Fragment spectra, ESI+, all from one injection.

dict(spectrumId=1, precursorMz=381.4201, precursorCharge="1+", m_z=np.array([57.0699, 55.0564, 125.1064, 70.0644, 209.1317, 91.0536, 253.2621, 67.0547, 56.0568, 253.7766]), intensity=np.array([10000, 2457, 1708, 1512, 1176, 1003, 989, 914, 738, 693]), ann=["C4H9+", "", "", "C4H8N+", "", "", "C16H33N2+", "C5H7+", "", ""])
Interpretation: Ion formula probably C25H53N2+. Confidence 0.64. RT 371 s.

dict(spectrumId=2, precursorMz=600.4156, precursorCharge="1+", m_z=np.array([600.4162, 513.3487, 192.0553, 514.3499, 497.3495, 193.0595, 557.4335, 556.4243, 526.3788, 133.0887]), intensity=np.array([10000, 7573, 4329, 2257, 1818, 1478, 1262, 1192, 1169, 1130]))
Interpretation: Losses from the precursor: CO2 to 556.4243. RT 370 s.

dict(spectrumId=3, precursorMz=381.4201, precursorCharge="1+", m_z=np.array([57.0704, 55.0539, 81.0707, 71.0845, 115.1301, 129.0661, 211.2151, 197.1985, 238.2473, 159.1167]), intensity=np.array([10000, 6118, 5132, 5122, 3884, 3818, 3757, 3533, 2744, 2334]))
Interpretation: Ion formula probably C25H53N2+. This scan alone may not settle the call. RT 370 s.

dict(spectrumId=4, precursorMz=476.4206, precursorCharge="1+", m_z=np.array([114.0658, 55.0543, 126.0652, 86.0714, 69.0454, 81.0703, 72.0450, 57.0698, 124.9971, 98.0708]), intensity=np.array([10000, 1764, 1749, 1458, 1356, 944, 629, 613, 605, 470]), ann=["C4H8N3O+", "C4H7+", "C5H8N3O+", "C3H8N3+", "", "C6H9+", "C3H6NO+", "C4H9+", "", "C4H8N3+"])
Interpretation: Ion formula probably C29H54N3O2+. This scan alone may not settle the call. Confidence 0.80. RT 381 s.

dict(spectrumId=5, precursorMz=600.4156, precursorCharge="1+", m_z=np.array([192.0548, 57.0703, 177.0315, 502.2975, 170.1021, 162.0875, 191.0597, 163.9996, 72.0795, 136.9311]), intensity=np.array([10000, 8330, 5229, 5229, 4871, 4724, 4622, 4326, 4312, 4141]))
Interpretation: Low-mass fragments fit 170.1021 C6H12N5O+, 57.0703 C4H9+. RT 370 s.

dict(spectrumId=6, precursorMz=538.4229, precursorCharge="1+", m_z=np.array([104.1059, 86.0962, 57.0696, 184.0729, 124.9997, 71.0857, 89.0589, 60.0797, 357.3363, 155.0092]), intensity=np.array([10000, 2013, 1512, 1473, 1388, 1025, 825, 603, 525, 477]), ann=["C5H14NO+", "C5H12N+", "C4H9+", "C5H15NO4P+", "C2H6O4P+", "C5H11+", "", "C3H10N+", "C22H45O3+", "C3H8O5P+"])
Interpretation: Likely formula C28H60NO6P ([M+H]+, ion C28H61NO6P+). Confidence 0.85. RT 378 s.

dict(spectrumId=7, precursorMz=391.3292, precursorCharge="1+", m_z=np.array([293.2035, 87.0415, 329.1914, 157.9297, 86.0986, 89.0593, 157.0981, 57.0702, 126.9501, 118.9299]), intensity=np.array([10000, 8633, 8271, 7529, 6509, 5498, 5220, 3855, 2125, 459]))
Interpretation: Low-mass fragments fit 89.0593 C4H9O2+, 57.0702 C4H9+. Commonly read as 89.0593 (polyethylene glycol unit), though other structures fit. RT 367 s.

dict(spectrumId=8, precursorMz=282.2787, precursorCharge="1+", m_z=np.array([55.0548, 77.0391, 56.0568, 55.0185, 67.0548, 107.0606, 173.0792, 79.9547, 60.0805, 69.0706]), intensity=np.array([10000, 7017, 3904, 3828, 3401, 3350, 2871, 2769, 2715, 2413]), ann=["C4H7+", "C6H5+", "", "C3H3O+", "C5H7+", "", "", "", "C3H10N+", ""])
Interpretation: Ion formula probably C18H36NO+. Possibly formed in the source. Confidence 0.90. RT 379 s.

dict(spectrumId=9, precursorMz=476.4206, precursorCharge="1+", m_z=np.array([476.4203, 444.3931, 114.0658, 89.0588, 458.4086, 445.4042, 373.3542, 141.1107, 71.0843, 431.4323]), intensity=np.array([10000, 1048, 781, 573, 450, 403, 223, 179, 167, 154]), ann=["C29H54N3O2+ precursor", "C28H50N3O+", "C4H8N3O+", "", "C29H52N3O+", "", "C25H45N2+", "", "C5H11+", ""])
Interpretation: Ion formula probably C29H54N3O2+. Confidence 0.60. RT 383 s.

dict(spectrumId=10, precursorMz=538.4229, precursorCharge="1+", m_z=np.array([104.1064, 538.4219, 327.2003, 133.0849, 184.0738, 105.1096, 177.1137, 89.0588, 86.0967, 221.1372]), intensity=np.array([10000, 6992, 1367, 988, 672, 626, 618, 560, 437, 410]), ann=["C5H14NO+", "C28H61NO6P+ precursor", "", "", "", "", "", "", "C5H12N+", ""])
Interpretation: Likely formula C28H60NO6P ([M+H]+, ion C28H61NO6P+). Class: Glycerophospholipids. Confidence 0.91. RT 368 s.
Possible structures for C28H60NO6P [M+H]+ (probability): CC(C)CCCC(C)CCCC(C)CCCC(C)CCC(OP(=O)([O-])OCC[N+](C)(C)C)C(O)CO 0.06; CCCCCCCCCCCCCCCCCCOCC(COP(=O)([O-])OCC[N+](C)(C)C)OCC 0.05; CC(C)CCCC(C)CCCC(C)CCCC(C)CCOCC(O)COP(=O)([O-])OCC[N+](C)(C)C (in silico) 0.03; none of these 0.86

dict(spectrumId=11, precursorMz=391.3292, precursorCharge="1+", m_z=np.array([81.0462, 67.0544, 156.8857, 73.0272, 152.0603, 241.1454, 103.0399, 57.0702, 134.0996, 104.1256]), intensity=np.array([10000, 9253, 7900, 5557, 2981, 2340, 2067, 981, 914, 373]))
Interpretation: Low-mass fragments fit 67.0544 C5H7+, 57.0702 C4H9+. RT 363 s.

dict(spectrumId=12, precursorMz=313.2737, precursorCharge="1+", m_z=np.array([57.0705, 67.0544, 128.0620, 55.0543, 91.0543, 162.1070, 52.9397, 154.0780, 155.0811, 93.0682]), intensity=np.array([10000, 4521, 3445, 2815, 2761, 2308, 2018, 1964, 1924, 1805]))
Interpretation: The ion is C19H37O3+. RT 377 s.

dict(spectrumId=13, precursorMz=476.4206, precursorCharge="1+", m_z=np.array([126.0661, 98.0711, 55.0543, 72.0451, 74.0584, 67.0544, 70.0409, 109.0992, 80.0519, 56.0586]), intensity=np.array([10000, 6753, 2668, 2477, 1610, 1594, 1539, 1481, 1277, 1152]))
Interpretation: Candidate ion formulas, none certain: C29H54N3O2+, score 0.24. Low-mass fragments fit 67.0544 C5H7+, 55.0543 C4H7+. RT 369 s.

dict(spectrumId=14, precursorMz=538.4229, precursorCharge="1+", m_z=np.array([104.1060, 538.4220, 89.0597, 133.0860, 184.0731, 71.0837, 58.0643, 176.1168, 285.2805, 327.2022]), intensity=np.array([10000, 5474, 1907, 1155, 812, 745, 629, 553, 506, 467]), ann=["C5H14NO+", "C28H61NO6P+ precursor", "", "", "C5H15NO4P+", "", "C3H8N+", "", "", ""])
Interpretation: Likely formula C28H60NO6P ([M+H]+, ion C28H61NO6P+). Class: Glycerophospholipids. This scan alone may not settle the call. Confidence 0.85. RT 378 s.

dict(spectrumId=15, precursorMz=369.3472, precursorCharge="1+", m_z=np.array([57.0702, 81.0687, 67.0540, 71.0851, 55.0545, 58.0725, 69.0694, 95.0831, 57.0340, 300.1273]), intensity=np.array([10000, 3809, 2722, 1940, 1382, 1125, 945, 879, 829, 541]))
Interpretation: Low-mass fragments fit 81.0687 C6H9+, 71.0851 C5H11+, 69.0694 C5H9+, 67.0540 C5H7+, 57.0702 C4H9+, 57.0340 C3H5O+, 55.0545 C4H7+. RT 365 s.

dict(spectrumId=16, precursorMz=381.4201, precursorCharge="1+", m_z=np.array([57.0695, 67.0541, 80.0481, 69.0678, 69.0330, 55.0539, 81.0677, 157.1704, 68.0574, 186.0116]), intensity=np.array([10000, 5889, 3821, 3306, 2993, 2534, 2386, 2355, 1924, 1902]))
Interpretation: Ion formula probably C25H53N2+. This scan alone may not settle the call. RT 372 s.

dict(spectrumId=17, precursorMz=381.4201, precursorCharge="1+", m_z=np.array([57.0699, 85.0760, 70.0638, 55.0546, 127.1218, 67.0548, 82.0719, 58.0728, 191.0845, 71.0596]), intensity=np.array([10000, 1620, 1058, 1016, 895, 781, 663, 491, 468, 418]), ann=["C4H9+", "C4H9N2+", "", "C4H7+", "C7H15N2+", "C5H7+", "", "", "", "C3H7N2+"])
Interpretation: Ion formula probably C25H53N2+. This scan alone may not settle the call. Confidence 0.82. RT 366 s.

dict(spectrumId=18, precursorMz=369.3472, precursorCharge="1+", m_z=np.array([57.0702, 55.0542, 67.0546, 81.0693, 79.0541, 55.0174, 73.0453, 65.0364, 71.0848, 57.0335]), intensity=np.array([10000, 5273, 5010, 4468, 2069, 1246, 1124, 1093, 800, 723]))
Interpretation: Low-mass fragments fit 81.0693 C6H9+, 79.0541 C6H7+, 71.0848 C5H11+, 67.0546 C5H7+, 57.0702 C4H9+, 57.0335 C3H5O+, 55.0542 C4H7+, 55.0174 C3H3O+. RT 366 s.

dict(spectrumId=19, precursorMz=538.4229, precursorCharge="1+", m_z=np.array([104.1057, 538.4196, 133.0861, 184.0729, 89.0590, 177.1083, 89.0326, 239.1519, 329.2987, 523.4191]), intensity=np.array([10000, 8325, 8091, 5083, 3528, 2474, 1792, 1714, 1503, 1467]), ann=["C5H14NO+", "C28H61NO6P+ precursor", "", "C5H15NO4P+", "", "", "", "", "", ""])
Interpretation: Likely formula C28H60NO6P ([M+H]+, ion C28H61NO6P+). Class: Glycerophospholipids. Confidence 0.82. RT 383 s.

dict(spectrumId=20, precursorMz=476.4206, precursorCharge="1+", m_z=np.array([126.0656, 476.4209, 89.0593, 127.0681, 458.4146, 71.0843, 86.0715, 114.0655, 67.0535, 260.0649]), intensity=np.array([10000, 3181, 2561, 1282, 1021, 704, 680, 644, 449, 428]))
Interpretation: Candidate ion formulas, none certain: C29H54N3O2+, score 0.70. If right, neutral C29H53N3O2, [M+H]+. Assuming C29H54N3O2+: assigned ions: 126.0656 C5H8N3O+, 114.0655 C4H8N3O+, 86.0715 C3H8N3+, 71.0843 C5H11+, 67.0535 C5H7+. RT 370 s.

dict(spectrumId=21, precursorMz=381.4201, precursorCharge="1+", m_z=np.array([57.0703, 381.4201, 213.2317, 81.0684, 55.0553, 186.2215, 133.0996, 94.0726, 214.2334, 159.0899]), intensity=np.array([10000, 4692, 4407, 2323, 2231, 1986, 1611, 1588, 1470, 1216]), ann=["C4H9+", "C25H53N2+ precursor", "C13H29N2+", "", "", "C12H28N+", "", "", "", ""])
Interpretation: Ion formula probably C25H53N2+. This scan alone may not settle the call. Confidence 0.82. RT 372 s.

dict(spectrumId=22, precursorMz=538.4229, precursorCharge="1+", m_z=np.array([104.1059, 86.0965, 124.9995, 60.0809, 184.0701, 98.9826, 57.0705, 57.0339, 71.0726, 85.1000]), intensity=np.array([10000, 7202, 5054, 4822, 1422, 1367, 952, 814, 776, 739]), ann=["C5H14NO+", "C5H12N+", "C2H6O4P+", "C3H10N+", "", "", "C4H9+", "C3H5O+", "", "C6H13+"])
Interpretation: Likely formula C28H60NO6P ([M+H]+, ion C28H61NO6P+). Confidence 0.86. RT 368 s.

dict(spectrumId=23, precursorMz=538.4229, precursorCharge="1+", m_z=np.array([104.1072, 57.0701, 86.0964, 71.0860, 184.0722, 60.0805, 89.0596, 124.9977, 133.0857, 97.0997]), intensity=np.array([10000, 7812, 6548, 4331, 4170, 3491, 2959, 2206, 1880, 1660]), ann=["C5H14NO+", "C4H9+", "C5H12N+", "C5H11+", "C5H15NO4P+", "C3H10N+", "", "", "", ""])
Interpretation: Tentatively the lipid LPC O-20:0 (C28H60NO6P, [M+H]+). Confidence 0.58. RT 381 s.

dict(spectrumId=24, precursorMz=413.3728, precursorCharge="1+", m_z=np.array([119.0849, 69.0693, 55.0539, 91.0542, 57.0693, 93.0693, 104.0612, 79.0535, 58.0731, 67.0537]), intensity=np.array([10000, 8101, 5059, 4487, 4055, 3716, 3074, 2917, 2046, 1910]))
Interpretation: Candidate ion formulas, none certain: C24H49N2O3+, score 0.51. If right, neutral C24H48N2O3, [M+H]+. Assuming C24H49N2O3+: fragments: 119.0849 C9H11+, 93.0693 C7H9+, 91.0542 C7H7+, 79.0535 C6H7+, 69.0693 C5H9+, 67.0537 C5H7+, 57.0693 C4H9+, 55.0539 C4H7+. RT 378 s.

dict(spectrumId=25, precursorMz=564.4374, precursorCharge="1+", m_z=np.array([104.1062, 184.0732, 89.0594, 71.0852, 105.1104, 124.9995, 86.0957, 87.0991, 69.0698, 97.1015]), intensity=np.array([10000, 3552, 2302, 1638, 1432, 1263, 1259, 856, 740, 713]), ann=["C5H14NO+", "C5H15NO4P+", "", "C5H11+", "", "C2H6O4P+", "C5H12N+", "", "C5H9+", "C7H13+"])
Interpretation: Probably LPC O-22:1, C30H62NO6P, as [M+H]+. Confidence 0.82. RT 383 s.

dict(spectrumId=26, precursorMz=239.2365, precursorCharge="1+", m_z=np.array([56.0570, 79.0541, 57.0703, 55.0535, 65.0384, 67.0530, 68.1000, 56.0872]), intensity=np.array([10000, 7900, 7246, 5601, 5146, 2937, 1425, 225]), ann=["", "C6H7+", "C4H9+", "C4H7+", "C5H5+", "C5H7+", "", ""])
Interpretation: Likely formula C16H30O ([M+H]+, ion C16H31O+). Confidence 0.88. RT 375 s.

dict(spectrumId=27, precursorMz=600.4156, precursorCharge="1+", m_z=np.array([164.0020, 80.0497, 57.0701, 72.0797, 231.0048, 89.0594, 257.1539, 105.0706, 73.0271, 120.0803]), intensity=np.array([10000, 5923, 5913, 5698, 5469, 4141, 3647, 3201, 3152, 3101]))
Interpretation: Low-mass fragments fit 120.0803 C8H10N+, 89.0594 C4H9O2+, 80.0497 C5H6N+, 72.0797 C4H10N+, 57.0701 C4H9+. Commonly read as 120.0803 (phenylalanine immonium), 89.0594 (polyethylene glycol unit), though other structures fit. RT 362 s.

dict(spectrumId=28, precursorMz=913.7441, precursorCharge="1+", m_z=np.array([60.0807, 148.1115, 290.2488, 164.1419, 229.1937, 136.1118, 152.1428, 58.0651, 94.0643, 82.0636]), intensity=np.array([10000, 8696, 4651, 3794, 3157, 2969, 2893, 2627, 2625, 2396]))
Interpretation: Low-mass fragments fit 164.1419 C11H18N+, 152.1428 C10H18N+, 148.1115 C10H14N+, 136.1118 C9H14N+, 94.0643 C6H8N+, 60.0807 C3H10N+, 58.0651 C3H8N+. RT 381 s.

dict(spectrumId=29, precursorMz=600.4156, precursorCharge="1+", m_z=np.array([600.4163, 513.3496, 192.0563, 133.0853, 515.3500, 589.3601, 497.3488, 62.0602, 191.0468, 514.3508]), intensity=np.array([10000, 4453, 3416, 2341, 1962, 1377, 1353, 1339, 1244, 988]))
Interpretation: Low-mass fragments fit 133.0853 C6H13O3+, 62.0602 C2H8NO+. Commonly read as 133.0853 (polyethylene glycol unit), though other structures fit. RT 362 s.

dict(spectrumId=30, precursorMz=596.4365, precursorCharge="1+", m_z=np.array([171.1374, 172.1407, 57.0704, 513.3468, 192.0570, 311.2919, 172.1061, 425.2527, 337.2159, 177.0297]), intensity=np.array([10000, 2715, 2625, 1635, 1575, 1267, 1181, 898, 842, 720]), ann=["C10H19O2+", "", "C4H9+", "", "C14H8O+•", "C20H39O2+", "", "", "", ""])
Interpretation: Ion formula probably C30H62NO10+. Confidence 0.60. RT 371 s.
Possible structures for C30H58O10 [M+NH4]+ (probability): CCCCCCCC(=O)OCCOCCOCCOCCOCCOCCOCCOC(=O)C(CC)CCCC 0.09; CCCCC(CC)C(=O)OCCOCCOCCOCCOCCOCCOCCOC(=O)C(CC)CCCC 0.04; CCCCCCCC(=O)OCCOCCOCCOCCOCCOCCOCCOC(=O)CCCCCCC 0.04; none of these 0.83

dict(spectrumId=31, precursorMz=538.4229, precursorCharge="1+", m_z=np.array([104.1066, 538.4221, 133.0855, 89.0591, 327.2029, 184.0712, 124.9999, 85.1002, 105.1105, 75.0427]), intensity=np.array([10000, 6870, 994, 660, 651, 632, 295, 290, 276, 261]), ann=["C5H14NO+", "C28H61NO6P+ precursor", "", "", "", "", "", "", "", ""])
Interpretation: Likely formula C28H60NO6P ([M+H]+, ion C28H61NO6P+). Confidence 0.92. RT 368 s.
Possible structures for C28H60NO6P [M+H]+ (probability): CC(C)CCCC(C)CCCC(C)CCCC(C)CCC(OP(=O)([O-])OCC[N+](C)(C)C)C(O)CO 0.06; CCCCCCCCCCCCCCCCCCOCC(COP(=O)([O-])OCC[N+](C)(C)C)OCC 0.05; CC(C)CCCC(C)CCCC(C)CCCC(C)CCOCC(O)COP(=O)([O-])OCC[N+](C)(C)C (in silico) 0.03; none of these 0.86

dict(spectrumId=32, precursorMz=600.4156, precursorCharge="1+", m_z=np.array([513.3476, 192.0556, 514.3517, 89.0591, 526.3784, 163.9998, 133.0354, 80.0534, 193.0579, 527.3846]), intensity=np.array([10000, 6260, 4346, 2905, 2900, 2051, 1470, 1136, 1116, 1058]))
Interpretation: Low-mass fragments fit 89.0591 C4H9O2+. Commonly read as 89.0591 (polyethylene glycol unit), though other structures fit. RT 361 s.

dict(spectrumId=33, precursorMz=538.4229, precursorCharge="1+", m_z=np.array([104.1067, 538.4230, 184.0730, 86.0944]), intensity=np.array([10000, 6836, 1262, 302]), ann=["C5H14NO+", "C28H61NO6P+ precursor", "C5H15NO4P+", ""])
Interpretation: Likely formula C28H60NO6P ([M+H]+, ion C28H61NO6P+). Class: Glycerophospholipids. Confidence 0.92. RT 373 s.
Possible structures for C28H60NO6P [M+H]+ (probability): CC(C)CCCC(C)CCCC(C)CCCC(C)CCC(OP(=O)([O-])OCC[N+](C)(C)C)C(O)CO 0.06; CCCCCCCCCCCCCCCCCCOCC(COP(=O)([O-])OCC[N+](C)(C)C)OCC 0.05; CC(C)CCCC(C)CCCC(C)CCCC(C)CCOCC(O)COP(=O)([O-])OCC[N+](C)(C)C (in silico) 0.03; none of these 0.86

dict(spectrumId=34, precursorMz=413.3728, precursorCharge="1+", m_z=np.array([156.1382, 214.2523, 174.1490, 119.0852, 295.1944, 395.3643, 215.2557, 175.1515, 133.0838, 135.0797]), intensity=np.array([10000, 9829, 9414, 8237, 8091, 5918, 2834, 2700, 2021, 1854]), ann=["C9H18NO+", "C14H32N+", "C9H20NO2+", "C9H11+", "", "", "", "", "", "C9H11O+"])
Interpretation: Ion formula probably C24H49N2O3+. Confidence 0.63. RT 378 s.

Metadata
Sample origin: Tunicata
MS platform: 6545 Q-TOF LC/MS
Preparation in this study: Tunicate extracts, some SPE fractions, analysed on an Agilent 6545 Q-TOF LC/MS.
Method: Agilent 6545 Q-TOF LC/MS
Material: tunicate
Title: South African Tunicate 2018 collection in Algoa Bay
